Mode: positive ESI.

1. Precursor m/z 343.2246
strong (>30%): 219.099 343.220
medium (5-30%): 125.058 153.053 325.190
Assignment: Ion formula probably C20H32NaO3+. (p = 0.52). tR 5.7 min.

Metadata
Source: Rosmarinus officinalis
Mass spectrometer: Maxis II qTOF
Material: leaf
Method: Maxis II qTOF
Setting: plant zone 2
Data set: Rosmarinus officinalis - Rosemary plant - 3D molecular cartography
